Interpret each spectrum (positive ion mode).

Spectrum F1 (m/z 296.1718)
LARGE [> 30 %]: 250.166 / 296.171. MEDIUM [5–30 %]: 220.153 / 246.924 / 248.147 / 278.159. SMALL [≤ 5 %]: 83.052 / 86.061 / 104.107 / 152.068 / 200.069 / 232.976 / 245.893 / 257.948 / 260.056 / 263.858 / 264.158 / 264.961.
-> Precursor loses CH2O2 to 250.166. Candidate ion formulas, none certain: C12H26NO7+ (score 0.60, explains 64%). Top candidate: [M+H]+ of C12H25NO7. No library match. Elutes at 797 s.

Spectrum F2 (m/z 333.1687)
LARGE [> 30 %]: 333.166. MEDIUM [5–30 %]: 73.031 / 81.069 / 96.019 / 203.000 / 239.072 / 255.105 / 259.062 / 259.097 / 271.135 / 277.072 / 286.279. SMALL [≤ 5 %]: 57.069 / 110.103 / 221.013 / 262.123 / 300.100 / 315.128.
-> No confident formula. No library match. Elutes at 833 s.

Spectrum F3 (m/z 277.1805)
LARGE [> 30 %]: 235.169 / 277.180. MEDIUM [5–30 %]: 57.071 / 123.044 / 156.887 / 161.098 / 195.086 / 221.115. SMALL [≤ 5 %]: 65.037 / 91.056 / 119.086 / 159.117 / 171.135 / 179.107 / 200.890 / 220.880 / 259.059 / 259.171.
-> Precursor loses C2H2O to 235.169. Fragment formulas: 235.169 C15H23O2+, 123.044 C7H7O2+, 57.071 C4H9+. Tentative composition C17H25O3+. Confidence 0.83. Elutes at 833 s.

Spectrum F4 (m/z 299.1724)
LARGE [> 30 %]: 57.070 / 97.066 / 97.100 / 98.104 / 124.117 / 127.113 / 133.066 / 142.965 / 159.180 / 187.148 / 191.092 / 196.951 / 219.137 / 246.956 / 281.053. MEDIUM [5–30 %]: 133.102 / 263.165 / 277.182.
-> No confident formula. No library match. Elutes at 834 s.

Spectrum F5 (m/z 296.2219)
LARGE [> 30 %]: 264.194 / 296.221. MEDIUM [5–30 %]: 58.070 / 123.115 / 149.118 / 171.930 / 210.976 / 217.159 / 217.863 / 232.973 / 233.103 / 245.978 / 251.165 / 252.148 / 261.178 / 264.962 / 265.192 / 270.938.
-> Precursor loses CH4O to 264.194. Candidate ion formulas, none certain: C17H30NO3+ (score 0.19, explains 36%). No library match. Elutes at 846 s.

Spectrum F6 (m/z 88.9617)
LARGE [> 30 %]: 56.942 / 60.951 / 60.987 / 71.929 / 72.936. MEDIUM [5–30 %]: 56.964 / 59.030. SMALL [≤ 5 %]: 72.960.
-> Likely inorganic or metal-containing ion. Confidence 0.80. Elutes at 848 s.

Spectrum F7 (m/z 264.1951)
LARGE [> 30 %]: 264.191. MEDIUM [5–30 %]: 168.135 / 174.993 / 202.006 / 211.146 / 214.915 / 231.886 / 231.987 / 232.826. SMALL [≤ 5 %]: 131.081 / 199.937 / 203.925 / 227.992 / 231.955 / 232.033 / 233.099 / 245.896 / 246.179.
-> Tentative composition C14H27NNaO2+. This ion alone may not settle the call. Elutes at 850 s.

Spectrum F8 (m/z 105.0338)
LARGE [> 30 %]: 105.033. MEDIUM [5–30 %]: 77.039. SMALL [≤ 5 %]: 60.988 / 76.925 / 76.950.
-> Precursor loses CO to 77.039. Tentative composition C7H5O+. Confidence 0.63. Elutes at 853 s.
Structure candidates for C7H4O [M+H]+, most likely first: 14% bicyclo[4.1.0]hepta-1,3,5-trien-7-one, O=c1c2ccccc12 | 4% bicyclo[3.1.0]hexa-1,3,5-triene-2-carbaldehyde, O=Cc1ccc2cc1-2 | 82% something else

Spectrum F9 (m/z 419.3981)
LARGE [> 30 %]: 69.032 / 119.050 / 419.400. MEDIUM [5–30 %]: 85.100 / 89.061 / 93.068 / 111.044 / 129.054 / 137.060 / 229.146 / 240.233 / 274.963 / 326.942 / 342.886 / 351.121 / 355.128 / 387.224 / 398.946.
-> No confident formula. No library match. Elutes at 855 s.

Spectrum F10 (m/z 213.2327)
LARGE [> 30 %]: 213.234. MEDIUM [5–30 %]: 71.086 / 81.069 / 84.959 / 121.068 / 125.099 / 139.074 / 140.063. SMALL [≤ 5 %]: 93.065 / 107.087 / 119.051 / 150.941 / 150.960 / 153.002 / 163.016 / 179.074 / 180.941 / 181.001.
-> No confident formula. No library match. Elutes at 855 s.

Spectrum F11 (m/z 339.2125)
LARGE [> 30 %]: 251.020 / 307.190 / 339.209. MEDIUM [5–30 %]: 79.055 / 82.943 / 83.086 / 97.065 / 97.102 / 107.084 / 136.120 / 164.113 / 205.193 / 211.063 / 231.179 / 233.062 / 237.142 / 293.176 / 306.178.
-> No confident formula. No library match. Elutes at 862 s.

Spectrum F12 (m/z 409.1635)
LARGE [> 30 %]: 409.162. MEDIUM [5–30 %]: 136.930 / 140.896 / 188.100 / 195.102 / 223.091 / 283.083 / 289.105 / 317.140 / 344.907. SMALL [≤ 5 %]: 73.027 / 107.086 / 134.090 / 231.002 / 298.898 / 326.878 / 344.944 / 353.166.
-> No confident formula. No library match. Elutes at 862 s.

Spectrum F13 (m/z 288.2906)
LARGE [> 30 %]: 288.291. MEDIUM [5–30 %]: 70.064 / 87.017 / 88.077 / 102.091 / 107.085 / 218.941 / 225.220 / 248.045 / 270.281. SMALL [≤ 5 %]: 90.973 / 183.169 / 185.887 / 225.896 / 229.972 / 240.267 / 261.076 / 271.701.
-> Precursor loses H2O to 270.281. Main product ions: 270.281 C17H36NO+, 107.085 C8H11+, 88.077 C4H10NO+, 70.064 C4H8N+. Tentative composition C17H38NO2+. Confidence 0.60. Elutes at 865 s.

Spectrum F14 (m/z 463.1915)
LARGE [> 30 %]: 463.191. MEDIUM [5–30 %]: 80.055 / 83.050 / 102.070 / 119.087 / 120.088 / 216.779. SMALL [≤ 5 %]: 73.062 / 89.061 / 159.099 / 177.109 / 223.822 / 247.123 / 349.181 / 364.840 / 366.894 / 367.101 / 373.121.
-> No confident formula. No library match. Elutes at 868 s.

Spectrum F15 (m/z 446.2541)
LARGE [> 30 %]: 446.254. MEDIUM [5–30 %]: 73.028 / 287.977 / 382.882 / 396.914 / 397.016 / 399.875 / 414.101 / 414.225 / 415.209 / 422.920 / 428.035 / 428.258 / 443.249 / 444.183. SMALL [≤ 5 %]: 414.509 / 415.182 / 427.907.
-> Precursor loses CH5N to 415.209, CH4O to 414.225. No confident formula. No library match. Elutes at 870 s.

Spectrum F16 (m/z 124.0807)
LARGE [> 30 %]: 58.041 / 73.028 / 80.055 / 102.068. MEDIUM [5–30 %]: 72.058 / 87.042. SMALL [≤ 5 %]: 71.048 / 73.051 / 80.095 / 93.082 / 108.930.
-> No confident formula. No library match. Elutes at 881 s.

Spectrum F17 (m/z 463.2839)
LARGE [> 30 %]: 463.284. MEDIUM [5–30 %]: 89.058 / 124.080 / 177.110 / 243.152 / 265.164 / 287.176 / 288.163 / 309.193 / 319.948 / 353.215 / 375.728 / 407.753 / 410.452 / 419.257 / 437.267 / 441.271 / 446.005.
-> Tentative composition C28H40NaO4+. This ion alone may not settle the call. Elutes at 888 s.

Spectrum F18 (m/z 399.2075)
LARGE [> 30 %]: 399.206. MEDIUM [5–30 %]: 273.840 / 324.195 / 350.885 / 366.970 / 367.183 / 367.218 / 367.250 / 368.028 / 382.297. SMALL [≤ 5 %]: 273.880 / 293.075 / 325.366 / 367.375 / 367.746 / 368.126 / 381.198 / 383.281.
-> Precursor loses H2O to 381.198, CH4O to 367.183. No confident formula. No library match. Elutes at 897 s.

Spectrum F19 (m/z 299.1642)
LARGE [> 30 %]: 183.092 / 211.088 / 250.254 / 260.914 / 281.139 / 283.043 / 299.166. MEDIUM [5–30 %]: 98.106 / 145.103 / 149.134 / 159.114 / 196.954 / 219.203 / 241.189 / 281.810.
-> Tentative composition C17H24NaO3+. This ion alone may not settle the call. Much of the strong signal is not assigned to this ion. Elutes at 905 s.

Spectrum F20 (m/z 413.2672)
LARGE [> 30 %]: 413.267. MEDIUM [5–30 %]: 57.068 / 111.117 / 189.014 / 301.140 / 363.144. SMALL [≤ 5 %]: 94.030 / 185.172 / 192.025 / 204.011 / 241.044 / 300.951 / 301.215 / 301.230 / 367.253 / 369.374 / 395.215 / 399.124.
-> Peaks explained: 301.140 C16H22NaO4+, 189.014 C8H6NaO4+, 111.117 C8H15+. Tentatively Diisooctyl phthalate, CC(C)CCCCCOC(=O)c1ccccc1C(=O)OCCCCCC(C)C or a related isomer (C24H38O4, [M+Na]+). Class: Benzene and substituted derivatives. Confidence 0.60. Elutes at 907 s.
Structure candidates for C24H38O4 [M+Na]+, most likely first: 29% Dioctyl Phthalate, CCCCCCCCOC(=O)c1ccccc1C(=O)OCCCCCCCC | 8% Diisooctyl phthalate, CC(C)CCCCCOC(=O)c1ccccc1C(=O)OCCCCCC(C)C | 63% something else

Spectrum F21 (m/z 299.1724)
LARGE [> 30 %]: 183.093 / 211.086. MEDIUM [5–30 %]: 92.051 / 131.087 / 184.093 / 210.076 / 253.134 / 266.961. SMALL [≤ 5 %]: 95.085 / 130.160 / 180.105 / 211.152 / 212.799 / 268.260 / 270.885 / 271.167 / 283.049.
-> Candidate ion formulas, none certain: C18H23N2O2+ (score 0.26, explains 59%). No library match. Elutes at 908 s.

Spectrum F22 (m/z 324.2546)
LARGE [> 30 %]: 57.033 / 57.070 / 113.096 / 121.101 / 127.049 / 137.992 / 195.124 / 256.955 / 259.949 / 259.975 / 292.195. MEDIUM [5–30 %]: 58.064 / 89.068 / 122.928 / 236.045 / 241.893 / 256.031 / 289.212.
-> No confident formula. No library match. Elutes at 911 s.

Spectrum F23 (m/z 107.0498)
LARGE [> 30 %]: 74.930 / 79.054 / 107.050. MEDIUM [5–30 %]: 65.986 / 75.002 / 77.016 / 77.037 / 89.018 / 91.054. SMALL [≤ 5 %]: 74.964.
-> Precursor loses CO to 79.054. The ion is C7H7O+. Elutes at 912 s.

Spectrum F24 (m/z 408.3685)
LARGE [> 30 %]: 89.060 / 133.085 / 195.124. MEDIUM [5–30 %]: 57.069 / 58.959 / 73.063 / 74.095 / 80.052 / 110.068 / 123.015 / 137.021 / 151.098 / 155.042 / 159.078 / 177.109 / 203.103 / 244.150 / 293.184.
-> Tentatively 2-[2-[2-(2-tetradecoxyethoxy)ethoxy]ethoxy]ethanol, CCCCCCCCCCCCCCOCCOCCOCCOCCO or a related isomer (C22H46O5, [M+NH4]+). Class: Organooxygen compounds. This scan alone may not settle the call. Confidence 0.58. Elutes at 914 s.
Structure candidates for C22H46O5 [M+NH4]+, most likely first: 58% 2-[2-[2-(2-tetradecoxyethoxy)ethoxy]ethoxy]ethanol, CCCCCCCCCCCCCCOCCOCCOCCOCCO | 42% something else

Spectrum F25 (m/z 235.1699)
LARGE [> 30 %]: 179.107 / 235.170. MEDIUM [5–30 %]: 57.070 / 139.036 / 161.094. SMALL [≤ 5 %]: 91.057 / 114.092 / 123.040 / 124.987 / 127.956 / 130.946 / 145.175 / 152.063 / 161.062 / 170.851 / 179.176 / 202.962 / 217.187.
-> Precursor loses C4H8 to 179.107. C15H23O2+; most likely C15H22O2 as [M+H]+. No structure assigned. This scan alone may not settle the call. Confidence 0.83. Elutes at 916 s.
Structure candidates for C15H22O2 [M+H]+, most likely first: 32% Petasol, C=C(C)C1CC2(C)C(=CC1=O)CCC(O)C2C | 6% 3,5-Ditert-butyl-4-hydroxybenzaldehyde, CC(C)(C)c1cc(C=O)cc(C(C)(C)C)c1O | 62% something else

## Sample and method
Organism or sample type: Mus musculus
Instrument: 6545 Q-TOF LC/MS
Latitude and longitude as deposited: 40.00 N, 83.02 W
Extract: chloroform-methanol-water (1:3:1)
Material: bronchoalveolar lavage fluid
Health: ARDS model
Treatment: LPS ARDS plus IL4 engineered EVs
Project: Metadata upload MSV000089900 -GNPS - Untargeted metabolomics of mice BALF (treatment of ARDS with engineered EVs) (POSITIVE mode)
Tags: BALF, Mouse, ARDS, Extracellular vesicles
